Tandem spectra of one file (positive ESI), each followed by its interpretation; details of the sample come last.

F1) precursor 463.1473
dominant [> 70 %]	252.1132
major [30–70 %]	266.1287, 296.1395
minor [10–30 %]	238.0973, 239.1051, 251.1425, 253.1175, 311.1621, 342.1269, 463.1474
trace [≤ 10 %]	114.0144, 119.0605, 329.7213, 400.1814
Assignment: Ranked ion formulas (unconfirmed): C21H27N4O4S2+, score 0.52. If right, neutral C21H26N4O4S2, [M+H]+. Assuming C21H27N4O4S2+: main product ions: 342.1269 C18H20N3O2S+, 296.1395 C17H18N3O2+, 266.1287 C16H16N3O+, 252.1132 C15H14N3O+, 238.0973 C14H12N3O+, 119.0605 C7H7N2+. tR 2.5 min.

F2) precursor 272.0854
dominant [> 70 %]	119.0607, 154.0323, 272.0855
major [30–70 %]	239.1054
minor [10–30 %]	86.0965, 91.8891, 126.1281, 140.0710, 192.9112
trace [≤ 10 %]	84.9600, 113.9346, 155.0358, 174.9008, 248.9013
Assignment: Ranked ion formulas (unconfirmed): C14H14N3OS+, score 0.65. If right, neutral C14H13N3OS, [M+H]+. Assuming C14H14N3OS+: fragments: 154.0323 C7H8NOS+, 119.0607 C7H7N2+. tR 2.5 min.

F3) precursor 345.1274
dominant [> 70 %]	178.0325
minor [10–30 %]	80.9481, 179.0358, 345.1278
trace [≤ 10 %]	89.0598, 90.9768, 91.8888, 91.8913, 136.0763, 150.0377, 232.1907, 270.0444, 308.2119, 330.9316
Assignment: [M+H]+ of C18H20N2O3S; best candidate, uncertain: CNCCN1C(=O)C(O)C(c2ccc(O)cc2)Sc2ccccc21. Estimated probability 0.70. tR 2.8 min.
Chance of each structure for C18H20N2O3S [M+H]+: CNCCN1C(=O)C(O)C(c2ccc(O)cc2)Sc2ccccc21 (70%) | other (30%)
Annotated peaks: 136.0763 = C8H10NO+ | 150.0377 = C8H8NS+ | 178.0325 = C9H8NOS+ | 345.1278 = precursor
